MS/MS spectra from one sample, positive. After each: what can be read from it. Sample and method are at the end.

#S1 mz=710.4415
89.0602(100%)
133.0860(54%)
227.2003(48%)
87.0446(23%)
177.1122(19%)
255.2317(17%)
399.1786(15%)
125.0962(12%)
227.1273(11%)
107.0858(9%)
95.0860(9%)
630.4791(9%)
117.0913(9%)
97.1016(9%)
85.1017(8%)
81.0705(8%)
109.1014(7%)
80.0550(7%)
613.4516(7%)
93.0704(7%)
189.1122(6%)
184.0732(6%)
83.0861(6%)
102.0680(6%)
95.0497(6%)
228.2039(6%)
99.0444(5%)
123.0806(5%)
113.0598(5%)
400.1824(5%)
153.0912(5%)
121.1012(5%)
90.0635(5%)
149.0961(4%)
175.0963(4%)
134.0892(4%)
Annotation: By mass alone: 133.0860 C6H13O3+, 125.0962 C8H13O+, 117.0913 C6H13O2+, 109.1014 C8H13+, 107.0858 C8H11+, 99.0444 C5H7O2+, 97.1016 C7H13+, 95.0860 C7H11+, 95.0497 C6H7O+, 93.0704 C7H9+, 89.0602 C4H9O2+, 87.0446 C4H7O2+, 85.1017 C6H13+, 83.0861 C6H11+, 81.0705 C6H9+. Possible markers: 133.0860 (polyethylene glycol unit), 89.0602 (polyethylene glycol unit). No confident formula. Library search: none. It comes off at 5.2 min.

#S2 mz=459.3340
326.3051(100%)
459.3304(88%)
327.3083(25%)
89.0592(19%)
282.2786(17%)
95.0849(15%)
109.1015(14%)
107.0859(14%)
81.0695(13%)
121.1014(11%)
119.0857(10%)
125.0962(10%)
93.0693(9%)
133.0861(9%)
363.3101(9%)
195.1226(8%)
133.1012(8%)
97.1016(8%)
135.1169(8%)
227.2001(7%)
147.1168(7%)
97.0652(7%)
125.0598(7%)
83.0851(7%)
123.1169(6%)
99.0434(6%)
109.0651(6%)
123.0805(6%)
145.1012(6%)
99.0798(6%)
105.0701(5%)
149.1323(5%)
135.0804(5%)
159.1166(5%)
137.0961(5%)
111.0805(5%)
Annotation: Tentative composition C25H47O7+. This scan alone may not settle the call. It comes off at 5.2 min.

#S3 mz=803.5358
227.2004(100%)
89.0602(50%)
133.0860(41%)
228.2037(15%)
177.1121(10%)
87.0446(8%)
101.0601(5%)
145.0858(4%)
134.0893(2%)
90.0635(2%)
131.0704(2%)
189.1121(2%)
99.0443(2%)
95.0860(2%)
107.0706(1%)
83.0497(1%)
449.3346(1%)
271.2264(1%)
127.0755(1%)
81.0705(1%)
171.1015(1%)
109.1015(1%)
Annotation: By mass alone: 133.0860 C6H13O3+, 89.0602 C4H9O2+, 87.0446 C4H7O2+. Possible markers: 133.0860 (polyethylene glycol unit), 89.0602 (polyethylene glycol unit). No confident formula. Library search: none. It comes off at 5.2 min.

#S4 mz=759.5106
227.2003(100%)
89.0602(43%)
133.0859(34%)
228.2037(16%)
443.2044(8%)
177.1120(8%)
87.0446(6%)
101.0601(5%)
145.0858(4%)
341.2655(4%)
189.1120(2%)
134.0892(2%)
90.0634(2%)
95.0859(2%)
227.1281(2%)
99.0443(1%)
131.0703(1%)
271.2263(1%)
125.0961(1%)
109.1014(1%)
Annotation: By mass alone: 133.0859 C6H13O3+, 89.0602 C4H9O2+, 87.0446 C4H7O2+. Possible markers: 133.0859 (polyethylene glycol unit), 89.0602 (polyethylene glycol unit). Candidate ion formulas, none certain: C37H75O15+ (score 0.38, explains 78%). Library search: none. It comes off at 5.2 min.

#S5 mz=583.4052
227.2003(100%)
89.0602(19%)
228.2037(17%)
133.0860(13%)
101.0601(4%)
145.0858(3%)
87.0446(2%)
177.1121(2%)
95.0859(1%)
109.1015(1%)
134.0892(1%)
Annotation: Tentative composition C29H59O11+. Confidence 0.83. It comes off at 5.3 min.
Assigned peaks: 89.0602 C4H9O2+ | 133.0860 C6H13O3+ | 227.2003 C14H27O2+

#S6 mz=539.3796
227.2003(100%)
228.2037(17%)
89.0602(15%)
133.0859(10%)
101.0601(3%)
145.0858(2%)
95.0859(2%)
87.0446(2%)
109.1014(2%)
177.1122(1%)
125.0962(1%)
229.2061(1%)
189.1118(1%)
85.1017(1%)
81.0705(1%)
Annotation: Tentative composition C27H55O10+. Likely class: Glycerolipids. Confidence 0.77. It comes off at 5.3 min.
Assigned peaks: 89.0602 C4H9O2+ | 133.0859 C6H13O3+ | 227.2003 C14H27O2+

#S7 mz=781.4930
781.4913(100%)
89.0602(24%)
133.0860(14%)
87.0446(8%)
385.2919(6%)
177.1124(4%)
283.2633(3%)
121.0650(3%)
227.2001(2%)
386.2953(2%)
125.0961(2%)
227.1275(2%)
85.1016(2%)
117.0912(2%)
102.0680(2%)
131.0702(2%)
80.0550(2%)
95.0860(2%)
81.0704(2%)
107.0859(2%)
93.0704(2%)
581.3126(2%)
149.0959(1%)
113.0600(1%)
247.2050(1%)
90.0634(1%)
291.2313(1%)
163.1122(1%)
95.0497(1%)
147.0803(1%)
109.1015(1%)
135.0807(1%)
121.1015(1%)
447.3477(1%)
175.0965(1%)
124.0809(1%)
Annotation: By mass alone: 163.1122 C11H15O+, 133.0860 C6H13O3+, 125.0961 C8H13O+, 121.0650 C8H9O+, 117.0912 C6H13O2+, 113.0600 C6H9O2+, 107.0859 C8H11+, 95.0860 C7H11+, 95.0497 C6H7O+, 93.0704 C7H9+, 89.0602 C4H9O2+, 87.0446 C4H7O2+, 85.1016 C6H13+, 81.0704 C6H9+. Possible markers: 133.0860 (polyethylene glycol unit), 89.0602 (polyethylene glycol unit). No confident formula. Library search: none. It comes off at 5.3 min.

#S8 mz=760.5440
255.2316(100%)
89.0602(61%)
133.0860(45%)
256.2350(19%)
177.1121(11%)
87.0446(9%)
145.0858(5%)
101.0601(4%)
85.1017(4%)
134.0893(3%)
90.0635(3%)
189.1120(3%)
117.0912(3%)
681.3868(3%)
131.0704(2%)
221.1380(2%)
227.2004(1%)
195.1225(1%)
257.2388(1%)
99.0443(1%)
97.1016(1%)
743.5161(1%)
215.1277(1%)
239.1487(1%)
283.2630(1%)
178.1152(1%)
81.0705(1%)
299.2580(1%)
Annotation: By mass alone: 133.0860 C6H13O3+, 89.0602 C4H9O2+, 87.0446 C4H7O2+. Possible markers: 133.0860 (polyethylene glycol unit), 89.0602 (polyethylene glycol unit). No confident formula. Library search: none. It comes off at 5.5 min.

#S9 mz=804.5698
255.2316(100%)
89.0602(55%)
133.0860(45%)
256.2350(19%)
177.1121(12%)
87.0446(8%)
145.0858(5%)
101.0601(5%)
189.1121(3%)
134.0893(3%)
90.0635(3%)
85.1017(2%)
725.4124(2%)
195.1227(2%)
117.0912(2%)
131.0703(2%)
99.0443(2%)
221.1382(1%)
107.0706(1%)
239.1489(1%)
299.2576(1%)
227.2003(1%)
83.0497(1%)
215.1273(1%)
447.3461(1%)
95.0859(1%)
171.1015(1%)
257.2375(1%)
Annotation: Tentative composition C39H82NO15+. This scan alone may not settle the call. Confidence 0.54. It comes off at 5.5 min.
Possible structures for C39H78O15 [M+NH4]+ (probability): 0.20 CCCCCCCCCCCCCOCCOCCOCCOCCOCCOCCOCCOCCOCCOCCOCCOCCOCC(=O)O | 0.80 none of these
Assigned peaks: 87.0446 C4H7O2+ | 89.0602 C4H9O2+ | 101.0601 C5H9O2+ | 133.0860 C6H13O3+ | 145.0858 C7H13O3+ | 177.1121 C8H17O4+ | 255.2316 C16H31O2+

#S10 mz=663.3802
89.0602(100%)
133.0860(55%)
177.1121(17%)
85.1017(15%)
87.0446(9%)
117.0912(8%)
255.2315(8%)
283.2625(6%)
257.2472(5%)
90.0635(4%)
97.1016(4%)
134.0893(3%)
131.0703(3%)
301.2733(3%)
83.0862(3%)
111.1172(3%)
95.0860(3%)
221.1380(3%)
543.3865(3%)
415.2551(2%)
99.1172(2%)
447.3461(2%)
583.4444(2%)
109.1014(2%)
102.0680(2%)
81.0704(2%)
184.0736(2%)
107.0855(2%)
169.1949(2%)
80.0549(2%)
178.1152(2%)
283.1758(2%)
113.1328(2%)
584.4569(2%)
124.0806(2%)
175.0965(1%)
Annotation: Candidate ion formulas, none certain: C29H59O16+ (score 0.52, explains 90%). If right, neutral C29H58O16, [M+H]+. Assuming C29H59O16+: main product ions: 283.2625 C18H35O2+, 257.2472 C16H33O2+, 255.2315 C16H31O2+, 177.1121 C8H17O4+, 133.0860 C6H13O3+, 117.0912 C6H13O2+, 97.1016 C7H13+, 89.0602 C4H9O2+, 87.0446 C4H7O2+, 85.1017 C6H13+. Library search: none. It comes off at 5.5 min.

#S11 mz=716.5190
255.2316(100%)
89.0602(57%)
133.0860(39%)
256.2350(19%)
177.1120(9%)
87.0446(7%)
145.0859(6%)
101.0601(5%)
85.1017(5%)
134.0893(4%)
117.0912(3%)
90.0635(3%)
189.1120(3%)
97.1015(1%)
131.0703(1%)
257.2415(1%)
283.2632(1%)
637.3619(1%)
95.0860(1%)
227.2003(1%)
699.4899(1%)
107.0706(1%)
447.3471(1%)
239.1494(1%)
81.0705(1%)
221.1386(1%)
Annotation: Ion C35H74NO13+, likely [M+NH4]+ of C35H70O13; structure open. Confidence 0.90. It comes off at 5.5 min.
Assigned peaks: 85.1017 C6H13+ | 87.0446 C4H7O2+ | 89.0602 C4H9O2+ | 101.0601 C5H9O2+ | 133.0860 C6H13O3+ | 145.0859 C7H13O3+ | 177.1120 C8H17O4+ | 255.2316 C16H31O2+

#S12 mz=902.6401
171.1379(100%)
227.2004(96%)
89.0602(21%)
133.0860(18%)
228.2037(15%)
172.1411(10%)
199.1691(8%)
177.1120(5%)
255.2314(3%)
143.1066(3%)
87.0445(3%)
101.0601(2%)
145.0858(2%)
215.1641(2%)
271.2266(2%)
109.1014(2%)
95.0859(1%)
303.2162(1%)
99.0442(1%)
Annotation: By mass alone: 133.0860 C6H13O3+, 89.0602 C4H9O2+. Possible markers: 133.0860 (polyethylene glycol unit), 89.0602 (polyethylene glycol unit). No confident formula. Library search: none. It comes off at 5.9 min.

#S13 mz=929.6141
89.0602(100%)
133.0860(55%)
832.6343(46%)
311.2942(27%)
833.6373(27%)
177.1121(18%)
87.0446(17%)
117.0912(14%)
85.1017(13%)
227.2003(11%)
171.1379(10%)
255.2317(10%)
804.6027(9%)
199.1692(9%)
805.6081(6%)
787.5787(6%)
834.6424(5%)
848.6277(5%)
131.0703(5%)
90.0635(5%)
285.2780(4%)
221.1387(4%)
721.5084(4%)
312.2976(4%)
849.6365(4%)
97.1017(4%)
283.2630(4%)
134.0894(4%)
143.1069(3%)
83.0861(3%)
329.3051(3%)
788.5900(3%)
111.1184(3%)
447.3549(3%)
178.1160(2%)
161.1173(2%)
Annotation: By mass alone: 133.0860 C6H13O3+, 117.0912 C6H13O2+, 89.0602 C4H9O2+, 87.0446 C4H7O2+, 85.1017 C6H13+. Possible markers: 133.0860 (polyethylene glycol unit), 89.0602 (polyethylene glycol unit). No confident formula. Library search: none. It comes off at 6.1 min.

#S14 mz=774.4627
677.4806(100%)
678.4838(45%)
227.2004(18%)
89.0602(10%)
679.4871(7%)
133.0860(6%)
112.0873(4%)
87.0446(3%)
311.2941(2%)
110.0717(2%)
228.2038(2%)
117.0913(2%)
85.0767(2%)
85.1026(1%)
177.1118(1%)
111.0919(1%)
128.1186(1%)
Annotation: By mass alone: 133.0860 C6H13O3+, 89.0602 C4H9O2+. No confident formula. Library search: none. It comes off at 6.1 min.

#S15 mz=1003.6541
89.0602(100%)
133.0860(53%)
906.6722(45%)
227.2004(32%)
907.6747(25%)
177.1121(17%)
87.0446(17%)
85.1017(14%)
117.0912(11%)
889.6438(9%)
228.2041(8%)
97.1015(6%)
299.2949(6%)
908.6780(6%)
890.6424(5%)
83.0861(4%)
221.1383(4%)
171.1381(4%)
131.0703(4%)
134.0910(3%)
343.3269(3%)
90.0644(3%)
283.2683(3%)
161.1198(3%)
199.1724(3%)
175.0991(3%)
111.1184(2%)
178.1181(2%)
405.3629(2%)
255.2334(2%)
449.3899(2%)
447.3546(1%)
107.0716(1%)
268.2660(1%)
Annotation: By mass alone: 133.0860 C6H13O3+, 117.0912 C6H13O2+, 97.1015 C7H13+, 89.0602 C4H9O2+, 87.0446 C4H7O2+, 85.1017 C6H13+. Possible markers: 133.0860 (polyethylene glycol unit), 89.0602 (polyethylene glycol unit). No confident formula. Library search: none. It comes off at 6.3 min.

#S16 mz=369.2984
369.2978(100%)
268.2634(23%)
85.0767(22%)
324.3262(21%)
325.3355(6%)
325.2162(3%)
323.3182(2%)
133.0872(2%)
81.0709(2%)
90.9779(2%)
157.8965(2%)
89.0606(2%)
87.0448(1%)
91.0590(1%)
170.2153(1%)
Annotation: By mass alone: 87.0448 C4H7O2+, 85.0767 C4H9N2+. No confident formula. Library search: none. It comes off at 7.2 min.

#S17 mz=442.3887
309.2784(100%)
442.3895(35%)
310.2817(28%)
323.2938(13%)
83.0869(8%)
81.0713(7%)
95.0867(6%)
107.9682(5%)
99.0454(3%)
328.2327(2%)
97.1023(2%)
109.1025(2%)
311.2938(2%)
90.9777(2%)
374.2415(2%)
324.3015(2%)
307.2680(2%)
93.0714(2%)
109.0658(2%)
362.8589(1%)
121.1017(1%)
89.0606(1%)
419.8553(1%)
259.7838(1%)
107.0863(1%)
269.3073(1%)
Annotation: Candidate ion formulas, none certain: C26H52NO4+ (score 0.50, explains 37%). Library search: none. It comes off at 7.5 min.

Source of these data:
Listed for the study as a whole: Homo sapiens, environmental samples
Acquired on: Orbitrap (Q-Exactive)
Preparation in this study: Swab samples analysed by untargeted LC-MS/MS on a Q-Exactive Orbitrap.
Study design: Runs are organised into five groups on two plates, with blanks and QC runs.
Sample: material: swab
